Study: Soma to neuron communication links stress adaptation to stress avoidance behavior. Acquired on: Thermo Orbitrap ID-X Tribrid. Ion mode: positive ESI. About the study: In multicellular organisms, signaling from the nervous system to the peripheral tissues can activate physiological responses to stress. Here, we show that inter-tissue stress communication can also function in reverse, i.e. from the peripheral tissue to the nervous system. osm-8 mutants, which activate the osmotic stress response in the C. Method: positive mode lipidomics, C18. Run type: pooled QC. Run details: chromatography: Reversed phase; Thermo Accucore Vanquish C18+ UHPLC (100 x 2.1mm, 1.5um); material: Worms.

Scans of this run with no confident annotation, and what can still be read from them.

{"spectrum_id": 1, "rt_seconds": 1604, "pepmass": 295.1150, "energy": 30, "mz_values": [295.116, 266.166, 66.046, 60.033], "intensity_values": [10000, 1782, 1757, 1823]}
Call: Tentative composition C13H20NaO6+. Another ion of the same compound would help confirm this. The spectrum may be mixed.

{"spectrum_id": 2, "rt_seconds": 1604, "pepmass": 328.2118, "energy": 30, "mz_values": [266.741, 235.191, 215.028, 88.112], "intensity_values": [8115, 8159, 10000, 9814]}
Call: Tentative composition C17H30NO5+. A better scan would help confirm this. Some main peaks are unassigned, so the spectrum may be mixed. The spectrum may be mixed.

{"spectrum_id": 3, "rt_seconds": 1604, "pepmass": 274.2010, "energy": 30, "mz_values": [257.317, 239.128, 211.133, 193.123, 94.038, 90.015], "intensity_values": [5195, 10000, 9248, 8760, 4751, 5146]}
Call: Tentative composition C14H28NO4+. Some main peaks are unassigned, so the spectrum may be mixed. The spectrum may be mixed.

{"spectrum_id": 4, "rt_seconds": 1605, "precursor_charge": "1+", "pepmass": 362.2171, "energy": 30, "mz_values": [362.217, 169.086, 157.086, 141.090, 137.096, 131.070, 123.081, 121.101, 115.075, 113.059, 111.080, 109.065, 104.992, 102.128, 101.060, 99.080, 99.044, 97.065, 95.086, 88.112, 85.065, 74.096, 69.070, 60.081, 59.060, 59.049, 57.034, 55.054], "intensity_values": [877, 1471, 1400, 977, 892, 2006, 2374, 1046, 3660, 4553, 2267, 1415, 10000, 793, 3638, 1377, 7812, 6270, 1049, 4614, 833, 3674, 1202, 2183, 3186, 1582, 1544, 1106], "ann": ["C17H32NO7+ (precursor)", "C9H13O3+", "C8H13O3+", "C8H13O2+", "C9H13O+", "C6H11O3+", "C8H11O+", "C9H13+", "C6H11O2+", "C6H9O2+", "C7H11O+", "C7H9O+", "", "", "C5H9O2+", "C6H11O+", "C5H7O2+", "C6H9O+", "C7H11+", "", "C5H9O+", "", "C5H9+", "", "", "C3H7O+", "C3H5O+", "C4H7+"]}
Call: Tentative composition C17H32NO7+. Confidence 0.59.

{"spectrum_id": 5, "rt_seconds": 1605, "precursor_charge": "1+", "pepmass": 334.2222, "energy": 30, "mz_values": [211.103, 130.963, 115.076, 113.059, 111.043, 104.907, 101.060, 97.064, 59.049, 53.928], "intensity_values": [3503, 3223, 3914, 10000, 3235, 3125, 4165, 7554, 3542, 3345], "ann": ["", "", "", "C6H9O2+", "C6H7O2+", "", "C5H9O2+", "C6H9O+", "C3H7O+", ""]}
Call: Tentative composition C16H32NO6+. Confidence 0.77.

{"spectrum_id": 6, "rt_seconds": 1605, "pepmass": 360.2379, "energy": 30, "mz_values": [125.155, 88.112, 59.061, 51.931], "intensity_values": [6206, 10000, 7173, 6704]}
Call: Tentative composition C18H34NO6+. A better scan would help confirm this. Some main peaks are unassigned, so the spectrum may be mixed.

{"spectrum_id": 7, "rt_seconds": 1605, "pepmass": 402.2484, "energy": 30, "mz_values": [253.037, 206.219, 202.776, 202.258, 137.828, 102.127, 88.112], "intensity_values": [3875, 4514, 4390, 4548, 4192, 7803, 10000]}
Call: Tentative composition C20H36NO7+. Another ion of the same compound would help confirm this. Some main peaks are unassigned, so the spectrum may be mixed.

{"spectrum_id": 8, "rt_seconds": 1605, "pepmass": 446.2746, "energy": 30, "mz_values": [195.861, 190.919, 116.072, 102.128, 97.065, 88.112, 59.060], "intensity_values": [4268, 4160, 4419, 4509, 4314, 10000, 5098], "ann": ["", "", "", "C6H16N+", "C6H9O+", "C5H14N+", ""]}
Call: Tentative composition C22H40NO8+. Another ion of the same compound would help confirm this. Confidence 0.72.

{"spectrum_id": 9, "rt_seconds": 1606, "pepmass": 390.2121, "energy": 30, "mz_values": [153.015, 149.024, 123.080, 88.112], "intensity_values": [6016, 7412, 6074, 10000], "ann": ["", "", "C8H11O+", "C5H14N+"]}
Call: Tentative composition C18H32NO8+. A better scan would help confirm this. Confidence 0.86. The spectrum may be mixed.

{"spectrum_id": 10, "rt_seconds": 1606, "pepmass": 408.2224, "energy": 30, "mz_values": [393.792, 157.822, 99.044, 97.065, 57.033], "intensity_values": [7642, 7212, 10000, 9468, 8276], "ann": ["", "", "C5H7O2+", "C6H9O+", "C3H5O+"]}
Call: Tentative composition C18H34NO9+. Another ion of the same compound would help confirm this. Confidence 0.55. The spectrum may be mixed.

{"spectrum_id": 11, "rt_seconds": 1607, "precursor_charge": "1+", "pepmass": 376.2327, "energy": 30, "mz_values": [169.086, 157.086, 155.107, 153.091, 141.091, 139.075, 137.096, 131.070, 125.096, 125.060, 123.080, 121.101, 115.075, 113.059, 111.080, 111.044, 109.101, 109.065, 102.127, 101.060, 99.044, 97.065, 95.085, 88.112, 74.096, 60.081, 59.060, 57.033], "intensity_values": [2000, 1985, 939, 804, 1059, 771, 1357, 1041, 766, 888, 3147, 1155, 2781, 4487, 2119, 1495, 899, 1517, 931, 2487, 5605, 5054, 1295, 10000, 1909, 2700, 6753, 734], "ann": ["C9H13O3+", "C8H13O3+", "C9H15O2+", "C9H13O2+", "C8H13O2+", "C8H11O2+", "C9H13O+", "C6H11O3+", "C8H13O+", "C7H9O2+", "C8H11O+", "C9H13+", "C6H11O2+", "C6H9O2+", "C7H11O+", "C6H7O2+", "C8H13+", "C7H9O+", "", "C5H9O2+", "C5H7O2+", "C6H9O+", "C7H11+", "", "", "", "", "C3H5O+"]}
Call: Tentative composition C18H34NO7+. Confidence 0.65.

{"spectrum_id": 12, "rt_seconds": 1607, "pepmass": 334.1859, "energy": 30, "mz_values": [273.183, 115.076, 113.060, 101.060, 97.065, 95.110, 69.070], "intensity_values": [2362, 2812, 6338, 4104, 10000, 2605, 2654], "ann": ["", "C6H11O2+", "C6H9O2+", "C5H9O2+", "C6H9O+", "", "C5H9+"]}
Call: C15H28NO7+; most likely C15H24O7 as [M+NH4]+. No structure assigned. Confidence 0.75. The spectrum may be mixed.

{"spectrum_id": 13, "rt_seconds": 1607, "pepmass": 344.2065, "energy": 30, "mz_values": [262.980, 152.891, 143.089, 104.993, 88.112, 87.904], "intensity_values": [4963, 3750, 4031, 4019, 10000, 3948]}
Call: Tentative composition C17H30NO6+. A better scan would help confirm this. Some main peaks are unassigned, so the spectrum may be mixed. The spectrum may be mixed.

{"spectrum_id": 14, "rt_seconds": 1607, "pepmass": 318.2272, "energy": 30, "mz_values": [260.878, 194.999, 157.085, 151.190, 115.075, 101.060, 99.044, 97.064, 95.085], "intensity_values": [4226, 4216, 5527, 3987, 7061, 5386, 10000, 8906, 4963], "ann": ["", "", "C8H13O3+", "", "C6H11O2+", "C5H9O2+", "C5H7O2+", "C6H9O+", "C7H11+"]}
Call: Tentative composition C16H32NO5+. Confidence 0.83. The spectrum may be mixed.

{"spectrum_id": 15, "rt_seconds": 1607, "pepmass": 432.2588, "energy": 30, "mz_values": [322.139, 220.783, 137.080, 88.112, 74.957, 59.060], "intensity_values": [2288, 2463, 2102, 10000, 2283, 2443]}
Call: Fragments with one fitting formula: 88.112 C5H14N+, 59.060 C2H7N2+. No confident formula. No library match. The spectrum may be mixed.

{"spectrum_id": 16, "rt_seconds": 1607, "pepmass": 374.2171, "energy": 30, "mz_values": [260.323, 220.776, 165.972, 88.112, 74.096], "intensity_values": [5400, 5078, 5352, 10000, 9121], "ann": ["", "", "", "C5H14N+", "C4H12N+"]}
Call: Tentative composition C18H32NO7+. A better scan would help confirm this. Confidence 0.80. The spectrum may be mixed.

{"spectrum_id": 17, "rt_seconds": 1608, "precursor_charge": "1+", "pepmass": 390.2484, "energy": 30, "mz_values": [259.785, 149.024, 88.112, 88.099, 63.024], "intensity_values": [4336, 4731, 10000, 3745, 3936], "ann": ["", "C8H5O3+", "C5H14N+", "", ""]}
Call: Tentative composition C19H36NO7+. A better scan would help confirm this. Confidence 0.83.

{"spectrum_id": 18, "rt_seconds": 1608, "precursor_charge": "1+", "pepmass": 448.2902, "energy": 30, "mz_values": [121.010, 101.060, 97.065, 88.112, 64.969, 55.016], "intensity_values": [3274, 3174, 4065, 10000, 3201, 3193], "ann": ["", "C5H9O2+", "C6H9O+", "", "", ""]}
Call: Ion formula C22H42NO8+; adduct and structure open. A better scan would help confirm this. Confidence 0.91.

{"spectrum_id": 19, "rt_seconds": 1608, "precursor_charge": "1+", "pepmass": 380.2277, "energy": 30, "mz_values": [365.190, 309.359, 113.060, 99.044, 97.065], "intensity_values": [8989, 8213, 7798, 7173, 10000], "ann": ["", "", "C6H9O2+", "C5H7O2+", "C6H9O+"]}
Call: C17H34NO8+; most likely C17H30O8 as [M+NH4]+. No structure assigned. A better scan would help confirm this. Confidence 0.90.
